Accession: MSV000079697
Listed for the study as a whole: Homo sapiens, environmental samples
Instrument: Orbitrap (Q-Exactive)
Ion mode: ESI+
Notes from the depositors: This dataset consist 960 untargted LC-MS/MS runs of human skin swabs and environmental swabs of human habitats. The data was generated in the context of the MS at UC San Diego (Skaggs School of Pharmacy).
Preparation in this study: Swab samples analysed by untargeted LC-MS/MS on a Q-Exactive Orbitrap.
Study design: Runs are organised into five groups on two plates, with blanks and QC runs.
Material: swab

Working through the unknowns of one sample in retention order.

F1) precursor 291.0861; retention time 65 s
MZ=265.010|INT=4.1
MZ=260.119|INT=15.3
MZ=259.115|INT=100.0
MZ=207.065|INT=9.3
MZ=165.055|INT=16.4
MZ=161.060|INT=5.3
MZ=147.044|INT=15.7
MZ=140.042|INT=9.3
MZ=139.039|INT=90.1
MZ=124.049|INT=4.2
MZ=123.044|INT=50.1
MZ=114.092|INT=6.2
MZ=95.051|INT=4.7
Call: Likely epicatechin, Oc1cc(O)c2c(c1)OC(c1ccc(O)c(O)c1)C(O)C2 (C15H14O6, [M+H]+). Estimated probability 0.82.
Ranked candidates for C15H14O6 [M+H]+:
epicatechin, Oc1cc(O)c2c(c1)OC(c1ccc(O)c(O)c1)C(O)C2 82%
Oc1cc(O)c(CC2OC2c2ccc(O)c(O)c2)c(O)c1 3%
none of these 15%
Fragment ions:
123.044 C7H7O2+
139.039 C7H7O3+
147.044 C9H7O2+
161.060 C10H9O2+
165.055 C9H9O3+
207.065 C11H11O4+

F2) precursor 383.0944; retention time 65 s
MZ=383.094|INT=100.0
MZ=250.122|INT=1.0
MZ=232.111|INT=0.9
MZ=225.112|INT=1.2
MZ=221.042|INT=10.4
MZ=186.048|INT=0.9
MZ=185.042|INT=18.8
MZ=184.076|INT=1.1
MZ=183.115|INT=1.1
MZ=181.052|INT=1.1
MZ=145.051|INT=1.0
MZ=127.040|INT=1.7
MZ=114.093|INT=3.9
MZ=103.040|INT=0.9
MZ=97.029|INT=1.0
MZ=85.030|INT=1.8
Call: Likely Benzoic acid + 1O, 2MeO, O-Hex, COc1cc(C(=O)OC2OC(CO)C(O)C(O)C2O)cc(OC)c1O or a close isomer (C15H20O10, [M+Na]+). Estimated probability 0.81.
Ranked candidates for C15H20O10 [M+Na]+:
Benzoic acid + 1O, 2MeO, O-Hex, COc1cc(C(=O)OC2OC(CO)C(O)C(O)C2O)cc(OC)c1O 13%
Glucosyringic acid, COc1cc(C(=O)O)cc(OC)c1OC1OC(CO)C(O)C(O)C1O 4%
none of these 83%
Fragment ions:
97.029 C5H5O2+
103.040 C4H7O3+
127.040 C6H7O3+
185.042 C6H10NaO5+
221.042 C9H10NaO5+
225.112 C12H17O4+
383.094 precursor

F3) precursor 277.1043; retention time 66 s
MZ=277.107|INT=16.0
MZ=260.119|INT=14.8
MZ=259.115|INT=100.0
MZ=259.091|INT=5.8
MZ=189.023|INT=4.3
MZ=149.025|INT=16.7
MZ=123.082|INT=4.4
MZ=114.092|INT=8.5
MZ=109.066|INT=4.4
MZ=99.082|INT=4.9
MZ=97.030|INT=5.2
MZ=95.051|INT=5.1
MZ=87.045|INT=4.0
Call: Best ion formula, uncertain: C10H22KO6+. Another ion of the same compound would help confirm this. Some main peaks are unassigned, so the spectrum may be mixed.

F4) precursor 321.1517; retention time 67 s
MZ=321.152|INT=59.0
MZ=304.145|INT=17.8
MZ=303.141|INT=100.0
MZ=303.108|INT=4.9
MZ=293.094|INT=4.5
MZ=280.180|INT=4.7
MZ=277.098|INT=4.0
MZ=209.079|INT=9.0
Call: Precursor loses H2O to 303.141. Formula candidates: C18H25O3S+, score 0.28. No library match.

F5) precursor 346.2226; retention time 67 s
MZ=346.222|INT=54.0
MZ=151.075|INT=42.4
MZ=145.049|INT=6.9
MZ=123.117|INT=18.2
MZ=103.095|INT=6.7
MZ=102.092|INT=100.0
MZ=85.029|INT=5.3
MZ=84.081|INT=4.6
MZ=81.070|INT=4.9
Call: Likely formula C17H31NO6 ([M+H]+, ion C17H32NO6+). A better scan would help confirm this. Estimated probability 0.90.
Ranked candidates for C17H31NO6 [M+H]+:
CC1(C)CC(OC(=O)CCC(=O)OCCO)CC(C)(C)N1CCO (in silico) 13%
CC1(C)CC(OCCOC(=O)CCC(=O)O)CC(C)(C)N1CCO (in silico) 4%
none of these 83%
Fragment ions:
81.070 C6H9+
84.081 C5H10N+
85.029 C4H5O2+
102.092 C5H12NO+
123.117 C9H15+
145.049 C6H9O4+
151.075 C9H11O2+
346.222 precursor

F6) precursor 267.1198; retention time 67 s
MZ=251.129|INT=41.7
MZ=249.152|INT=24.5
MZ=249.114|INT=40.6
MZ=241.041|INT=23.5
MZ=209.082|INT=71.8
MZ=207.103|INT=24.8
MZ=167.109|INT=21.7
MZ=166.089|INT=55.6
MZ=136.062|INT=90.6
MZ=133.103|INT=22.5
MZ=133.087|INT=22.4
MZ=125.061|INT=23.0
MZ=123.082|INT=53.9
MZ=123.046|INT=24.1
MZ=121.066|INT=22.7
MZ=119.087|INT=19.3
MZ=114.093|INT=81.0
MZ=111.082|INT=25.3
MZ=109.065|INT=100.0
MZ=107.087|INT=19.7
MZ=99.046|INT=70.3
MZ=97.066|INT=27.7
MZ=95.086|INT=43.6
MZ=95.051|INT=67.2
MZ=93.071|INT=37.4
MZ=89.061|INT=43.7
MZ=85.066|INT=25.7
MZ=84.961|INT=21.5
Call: By mass alone: 136.062 C5H6N5+, 109.065 C7H9O+. No confident formula. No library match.

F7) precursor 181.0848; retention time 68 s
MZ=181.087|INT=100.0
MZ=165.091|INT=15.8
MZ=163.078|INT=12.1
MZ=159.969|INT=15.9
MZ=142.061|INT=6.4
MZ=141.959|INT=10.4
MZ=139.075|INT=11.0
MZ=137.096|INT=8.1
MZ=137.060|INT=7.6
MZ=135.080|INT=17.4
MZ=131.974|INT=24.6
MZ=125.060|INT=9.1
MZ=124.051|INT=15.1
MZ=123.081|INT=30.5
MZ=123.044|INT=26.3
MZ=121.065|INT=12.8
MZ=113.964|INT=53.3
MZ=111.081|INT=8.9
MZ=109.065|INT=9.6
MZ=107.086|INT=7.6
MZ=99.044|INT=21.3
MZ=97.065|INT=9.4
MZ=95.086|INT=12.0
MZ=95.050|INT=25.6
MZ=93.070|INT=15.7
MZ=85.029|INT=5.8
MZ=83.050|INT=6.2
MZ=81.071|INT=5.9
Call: Precursor loses C2H2O to 139.075, CO2 to 137.096, CH2O2 to 135.080, C2H4O2 to 121.065. By mass alone: 142.061 C5H8N3O2+, 137.096 C9H13O+, 135.080 C9H11O+, 125.060 C7H9O2+, 124.051 C5H6N3O+, 123.081 C8H11O+, 123.044 C7H7O2+, 121.065 C8H9O+, 111.081 C7H11O+, 109.065 C7H9O+, 107.086 C8H11+, 99.044 C5H7O2+, 97.065 C6H9O+, 95.086 C7H11+, 95.050 C6H7O+, 93.070 C7H9+, 85.029 C4H5O2+, 83.050 C5H7O+, 81.071 C6H9+. No confident formula. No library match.

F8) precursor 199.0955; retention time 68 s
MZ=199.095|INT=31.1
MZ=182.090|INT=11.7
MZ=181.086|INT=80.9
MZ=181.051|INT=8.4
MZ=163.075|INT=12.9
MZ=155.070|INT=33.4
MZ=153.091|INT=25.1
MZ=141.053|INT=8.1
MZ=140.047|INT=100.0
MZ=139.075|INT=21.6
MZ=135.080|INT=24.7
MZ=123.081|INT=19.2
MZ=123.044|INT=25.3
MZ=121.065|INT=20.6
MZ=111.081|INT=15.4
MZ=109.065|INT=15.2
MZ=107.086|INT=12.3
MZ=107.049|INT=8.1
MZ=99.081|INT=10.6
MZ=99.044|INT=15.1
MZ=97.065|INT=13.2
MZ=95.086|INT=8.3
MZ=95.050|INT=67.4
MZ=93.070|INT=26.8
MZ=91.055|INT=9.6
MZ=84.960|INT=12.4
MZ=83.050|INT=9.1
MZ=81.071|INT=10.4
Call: Best ion formula, uncertain: C10H15O4+. A better scan would help confirm this. Estimated probability 0.78.
Fragment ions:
83.050 C5H7O+
91.055 C7H7+
93.070 C7H9+
95.050 C6H7O+
95.086 C7H11+
97.065 C6H9O+
99.044 C5H7O2+
99.081 C6H11O+
107.049 C7H7O+
107.086 C8H11+
109.065 C7H9O+
111.081 C7H11O+
121.065 C8H9O+
123.044 C7H7O2+
123.081 C8H11O+
135.080 C9H11O+
139.075 C8H11O2+
140.047 C7H8O3+•
153.091 C9H13O2+
155.070 C8H11O3+
163.075 C10H11O2+
181.086 C10H13O3+
199.095 precursor

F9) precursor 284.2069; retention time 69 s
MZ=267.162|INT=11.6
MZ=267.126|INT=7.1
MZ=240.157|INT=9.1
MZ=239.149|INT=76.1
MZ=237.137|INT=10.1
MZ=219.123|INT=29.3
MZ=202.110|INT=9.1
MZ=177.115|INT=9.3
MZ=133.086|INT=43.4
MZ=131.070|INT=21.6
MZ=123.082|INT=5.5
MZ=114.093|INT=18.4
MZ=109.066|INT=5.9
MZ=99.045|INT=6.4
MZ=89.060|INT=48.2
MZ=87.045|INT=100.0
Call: Best ion formula, uncertain: C12H30NO6+. Estimated probability 0.63.
Ranked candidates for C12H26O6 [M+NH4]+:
3,6,9,12,15-Pentaoxaheptadecan-1-ol, CCOCCOCCOCCOCCOCCO 18%
CCOC(COCCOCCOCCO)OCC (in silico) 3%
none of these 79%
Fragment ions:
87.045 C4H7O2+
89.060 C4H9O2+
131.070 C6H11O3+
133.086 C6H13O3+
239.149 C10H23O6+

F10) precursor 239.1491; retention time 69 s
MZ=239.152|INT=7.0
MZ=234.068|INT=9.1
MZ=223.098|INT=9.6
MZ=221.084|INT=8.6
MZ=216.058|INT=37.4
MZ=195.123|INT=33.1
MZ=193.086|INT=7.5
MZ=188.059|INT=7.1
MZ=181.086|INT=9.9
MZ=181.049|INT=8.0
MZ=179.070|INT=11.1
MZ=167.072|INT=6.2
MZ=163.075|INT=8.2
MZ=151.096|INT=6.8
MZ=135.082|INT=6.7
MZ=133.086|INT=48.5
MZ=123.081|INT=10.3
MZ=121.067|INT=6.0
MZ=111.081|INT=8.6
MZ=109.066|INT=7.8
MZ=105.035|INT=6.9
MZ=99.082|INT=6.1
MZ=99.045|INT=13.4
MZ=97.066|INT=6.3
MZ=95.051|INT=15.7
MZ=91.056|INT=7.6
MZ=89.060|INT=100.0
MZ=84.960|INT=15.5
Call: Likely formula C10H22O6 ([M+H]+, ion C10H23O6+). Estimated probability 0.78.
Ranked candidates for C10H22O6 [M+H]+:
pentaethylene glycol, OCCOCCOCCOCCOCCO 43%
none of these 57%
Fragment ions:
89.060 C4H9O2+
99.045 C5H7O2+
111.081 C7H11O+
123.081 C8H11O+
133.086 C6H13O3+
151.096 C6H15O4+
195.123 C8H19O5+
239.152 precursor

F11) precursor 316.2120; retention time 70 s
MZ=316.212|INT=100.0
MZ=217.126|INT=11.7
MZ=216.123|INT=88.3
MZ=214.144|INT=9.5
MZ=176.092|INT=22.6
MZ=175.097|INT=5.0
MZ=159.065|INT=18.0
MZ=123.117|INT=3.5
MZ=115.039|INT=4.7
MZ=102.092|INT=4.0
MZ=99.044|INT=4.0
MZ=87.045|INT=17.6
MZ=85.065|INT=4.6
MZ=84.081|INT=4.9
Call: Tentatively COC(=O)CCC(=O)OCCN1C(C)(C)CC(O)CC1(C)C (C16H29NO5, [M+H]+). Estimated probability 0.63.
Ranked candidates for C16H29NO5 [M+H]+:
COC(=O)CCC(=O)OCCN1C(C)(C)CC(O)CC1(C)C 63%
C=C(CC(=O)OC)OOCCN1C(C)(C)CC(O)CC1(C)C 6%
COC(=O)CCC(=O)OCCN1C(C)(C)CCC(O)C1(C)C 3%
none of these 28%
Fragment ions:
84.081 C5H10N+
85.065 C5H9O+
87.045 C4H7O2+
99.044 C5H7O2+
102.092 C5H12NO+
115.039 C5H7O3+
123.117 C9H15+
159.065 C7H11O4+
175.097 C8H15O4+
176.092 C7H14NO4+
214.144 C11H20NO3+
216.123 C10H18NO4+
316.212 precursor

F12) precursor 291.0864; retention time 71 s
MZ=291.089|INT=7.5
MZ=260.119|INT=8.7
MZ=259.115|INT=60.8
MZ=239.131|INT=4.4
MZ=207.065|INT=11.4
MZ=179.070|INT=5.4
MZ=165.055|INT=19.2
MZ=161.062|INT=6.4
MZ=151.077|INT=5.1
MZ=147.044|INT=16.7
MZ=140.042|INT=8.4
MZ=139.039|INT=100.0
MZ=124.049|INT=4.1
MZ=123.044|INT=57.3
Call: Likely epicatechin, Oc1cc(O)c2c(c1)OC(c1ccc(O)c(O)c1)C(O)C2 (C15H14O6, [M+H]+). Estimated probability 0.82.
Ranked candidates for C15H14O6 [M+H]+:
epicatechin, Oc1cc(O)c2c(c1)OC(c1ccc(O)c(O)c1)C(O)C2 82%
Oc1cc(O)c(CC2OC2c2ccc(O)c(O)c2)c(O)c1 3%
none of these 15%
Fragment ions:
123.044 C7H7O2+
139.039 C7H7O3+
147.044 C9H7O2+
165.055 C9H9O3+
179.070 C10H11O3+
207.065 C11H11O4+
291.089 precursor

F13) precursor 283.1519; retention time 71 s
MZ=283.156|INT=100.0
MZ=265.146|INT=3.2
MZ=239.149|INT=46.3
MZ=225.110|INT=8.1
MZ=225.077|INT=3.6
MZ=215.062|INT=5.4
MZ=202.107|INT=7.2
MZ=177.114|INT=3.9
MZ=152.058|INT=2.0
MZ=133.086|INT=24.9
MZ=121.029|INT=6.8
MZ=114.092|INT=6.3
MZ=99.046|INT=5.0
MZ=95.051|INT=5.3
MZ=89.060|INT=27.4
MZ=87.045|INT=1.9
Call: By mass alone: 133.086 C6H13O3+, 114.092 C6H12NO+, 89.060 C4H9O2+. No confident formula. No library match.

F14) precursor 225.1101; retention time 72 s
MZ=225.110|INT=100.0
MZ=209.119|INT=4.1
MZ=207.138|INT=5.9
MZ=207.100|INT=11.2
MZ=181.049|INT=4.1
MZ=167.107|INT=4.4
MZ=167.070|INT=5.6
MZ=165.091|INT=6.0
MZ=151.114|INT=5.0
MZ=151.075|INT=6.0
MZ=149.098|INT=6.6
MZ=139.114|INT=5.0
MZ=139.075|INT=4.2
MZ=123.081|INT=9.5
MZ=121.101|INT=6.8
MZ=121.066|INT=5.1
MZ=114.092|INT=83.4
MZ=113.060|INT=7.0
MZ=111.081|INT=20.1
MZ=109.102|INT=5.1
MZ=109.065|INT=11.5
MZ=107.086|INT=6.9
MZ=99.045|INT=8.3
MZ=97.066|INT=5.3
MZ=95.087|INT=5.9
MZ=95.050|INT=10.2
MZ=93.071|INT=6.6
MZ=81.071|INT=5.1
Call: Best ion formula, uncertain: C10H18NaO4+.

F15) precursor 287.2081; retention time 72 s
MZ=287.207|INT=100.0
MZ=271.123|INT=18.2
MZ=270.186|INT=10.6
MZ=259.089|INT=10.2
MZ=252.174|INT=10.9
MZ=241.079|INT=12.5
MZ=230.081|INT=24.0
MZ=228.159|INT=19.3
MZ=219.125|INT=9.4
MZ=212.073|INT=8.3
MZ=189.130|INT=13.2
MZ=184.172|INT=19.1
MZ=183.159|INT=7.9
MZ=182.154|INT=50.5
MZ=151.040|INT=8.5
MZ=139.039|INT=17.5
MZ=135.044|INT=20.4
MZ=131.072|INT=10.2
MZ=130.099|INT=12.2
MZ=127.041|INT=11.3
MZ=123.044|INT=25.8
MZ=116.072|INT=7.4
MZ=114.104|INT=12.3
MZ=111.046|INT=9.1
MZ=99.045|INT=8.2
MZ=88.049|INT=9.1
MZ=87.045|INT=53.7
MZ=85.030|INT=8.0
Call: By mass alone: 87.045 C4H7O2+. No confident formula. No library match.
